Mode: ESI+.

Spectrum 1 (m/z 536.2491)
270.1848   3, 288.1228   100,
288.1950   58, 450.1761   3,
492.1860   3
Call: Best ion formula, uncertain: C27H38NO10+. (p = 0.83). RT 5.2 min.
Peaks: 288.1228 C16H18NO4+; 288.1950 C18H26NO2+

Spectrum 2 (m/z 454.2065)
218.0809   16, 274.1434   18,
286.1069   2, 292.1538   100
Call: Best ion formula, uncertain: C22H32NO9+. (p = 0.57). RT 5.3 min.
Peaks: 218.0809 C12H12NO3+; 274.1434 C16H20NO3+ (loss of C6H12O6); 292.1538 C16H22NO4+ (loss of C6H10O5)

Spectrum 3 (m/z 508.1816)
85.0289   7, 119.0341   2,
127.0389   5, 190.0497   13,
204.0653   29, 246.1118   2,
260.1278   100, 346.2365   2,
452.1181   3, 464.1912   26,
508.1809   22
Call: Likely formula C24H29NO11 ([M+H]+, ion C24H30NO11+). This scan alone may not settle the call. (p = 0.89). RT 5.2 min.
Ranked candidates for C24H29NO11 [M+H]+: COc1c2c(nc3ccccc13)OC(C(C)(C)OC1OC(COC(=O)CC(=O)O)C(O)C(O)C1O)C2 (in silico), p=0.08; COc1c2c(nc3ccccc13)OC(C)(C)C(OC1OC(COC(=O)CC(=O)O)C(O)C(O)C1O)C2 (in silico), p=0.06; not listed, p=0.86
Peaks: 85.0289 C4H5O2+; 127.0389 C6H7O3+; 190.0497 C10H8NO3+; 204.0653 C11H10NO3+; 260.1278 C15H18NO3+; 464.1912 C23H30NO9+ (loss of CO2); 508.1809 precursor

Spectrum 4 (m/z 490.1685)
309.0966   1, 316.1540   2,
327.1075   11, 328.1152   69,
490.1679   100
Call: Best ion formula, uncertain: C22H29NNaO10+. (p = 0.73). RT 5.1 min.
Peaks: 327.1075 C15H19O8+ (loss of C7H10NNaO2); 328.1152 C16H19NNaO5+ (loss of C6H10O5); 490.1679 precursor

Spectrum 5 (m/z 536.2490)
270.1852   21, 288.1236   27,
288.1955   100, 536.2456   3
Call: Best ion formula, uncertain: C27H38NO10+. (p = 0.83). RT 5.2 min.
Peaks: 270.1852 C18H24NO+; 288.1236 C16H18NO4+; 288.1955 C18H26NO2+; 536.2456 precursor

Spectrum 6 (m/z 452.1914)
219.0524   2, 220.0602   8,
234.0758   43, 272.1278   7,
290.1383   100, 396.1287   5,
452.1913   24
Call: Likely formula C22H29NO9 ([M+H]+, ion C22H30NO9+). Class: Quinolines and derivatives. (p = 0.73). RT 5.1 min.
Peaks: 220.0602 C11H10NO4+; 234.0758 C12H12NO4+; 272.1278 C16H18NO3+ (loss of C6H12O6); 290.1383 C16H20NO4+ (loss of C6H10O5); 396.1287 C18H22NO9+ (loss of C4H8); 452.1913 precursor

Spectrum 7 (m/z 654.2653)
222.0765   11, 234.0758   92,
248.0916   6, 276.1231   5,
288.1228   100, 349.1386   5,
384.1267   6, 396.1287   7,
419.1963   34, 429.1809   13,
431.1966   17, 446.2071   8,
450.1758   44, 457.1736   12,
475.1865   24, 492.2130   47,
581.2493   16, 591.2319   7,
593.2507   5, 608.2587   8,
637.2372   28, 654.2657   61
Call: Losses from the precursor: NH3 to 637.2372, C6H10O5 to 492.2130. Ranked ion formulas (unconfirmed): C33H40N3O11+, score 0.35. RT 5.1 min.

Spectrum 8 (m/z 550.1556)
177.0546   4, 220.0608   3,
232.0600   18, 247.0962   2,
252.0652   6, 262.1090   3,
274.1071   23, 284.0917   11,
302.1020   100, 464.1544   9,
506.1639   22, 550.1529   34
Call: Best ion formula, uncertain: C25H28NO13+. (p = 0.65). RT 5.3 min.
Peaks: 232.0600 C12H10NO4+; 252.0652 C15H10NO3+; 274.1071 C15H16NO4+; 284.0917 C16H14NO4+; 302.1020 C16H16NO5+; 464.1544 C22H26NO10+ (loss of C3H2O3); 506.1639 C24H28NO11+ (loss of CO2); 550.1529 precursor

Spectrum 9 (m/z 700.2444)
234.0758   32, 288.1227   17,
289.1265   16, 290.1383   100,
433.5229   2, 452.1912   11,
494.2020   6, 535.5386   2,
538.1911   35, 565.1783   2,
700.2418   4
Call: Likely formula C31H41NO17 ([M+H]+, ion C31H42NO17+). (p = 0.73). RT 5.3 min.
Peaks: 234.0758 C12H12NO4+; 288.1227 C16H18NO4+; 290.1383 C16H20NO4+; 452.1912 C22H30NO9+; 494.2020 C24H32NO10+; 538.1911 C25H32NO12+ (loss of C6H10O5); 700.2418 precursor

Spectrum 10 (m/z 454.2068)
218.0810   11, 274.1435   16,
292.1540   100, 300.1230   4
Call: Best ion formula, uncertain: C22H32NO9+. (p = 0.57). RT 5.1 min.
Peaks: 218.0810 C12H12NO3+; 274.1435 C16H20NO3+ (loss of C6H12O6); 292.1540 C16H22NO4+ (loss of C6H10O5)

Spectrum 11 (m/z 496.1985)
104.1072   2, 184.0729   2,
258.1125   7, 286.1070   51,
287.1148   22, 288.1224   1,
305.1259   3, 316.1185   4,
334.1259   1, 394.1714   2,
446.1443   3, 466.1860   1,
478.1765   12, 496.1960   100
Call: Best ion formula, uncertain: C27H30NO8+. (p = 0.51). RT 5.3 min.
Peaks: 258.1125 C15H16NO3+; 286.1070 C16H16NO4+; 287.1148 C16H17NO4+•; 316.1185 C17H18NO5+ (loss of C10H12O3); 496.1960 precursor

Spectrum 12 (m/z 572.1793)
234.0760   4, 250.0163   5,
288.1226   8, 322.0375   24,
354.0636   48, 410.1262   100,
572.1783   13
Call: Losses from the precursor: C6H10O5 to 410.1262. Ranked ion formulas (unconfirmed): C25H34NO12S+, score 0.14. RT 5.3 min.

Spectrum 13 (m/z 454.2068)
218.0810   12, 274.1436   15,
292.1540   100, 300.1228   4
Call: Best ion formula, uncertain: C22H32NO9+. (p = 0.57). RT 5.1 min.
Peaks: 218.0810 C12H12NO3+; 274.1436 C16H20NO3+ (loss of C6H12O6); 292.1540 C16H22NO4+ (loss of C6H10O5)

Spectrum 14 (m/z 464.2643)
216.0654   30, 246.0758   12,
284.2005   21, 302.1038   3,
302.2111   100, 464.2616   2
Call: Likely formula C25H37NO7 ([M+H]+, ion C25H38NO7+). (p = 0.80). RT 5.1 min.
Peaks: 216.0654 C12H10NO3+; 246.0758 C13H12NO4+; 284.2005 C19H26NO+ (loss of C6H12O6); 302.2111 C19H28NO2+ (loss of C6H10O5); 464.2616 precursor

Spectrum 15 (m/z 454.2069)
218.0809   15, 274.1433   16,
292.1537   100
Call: Best ion formula, uncertain: C22H32NO9+. (p = 0.57). RT 5.3 min.
Peaks: 218.0809 C12H12NO3+; 274.1433 C16H20NO3+ (loss of C6H12O6); 292.1537 C16H22NO4+ (loss of C6H10O5)

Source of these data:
Source: Ptelea trifoliata
MS platform: Orbitrap Fusion
Setting: botanical garden, adult live plants
Material: flower
Project: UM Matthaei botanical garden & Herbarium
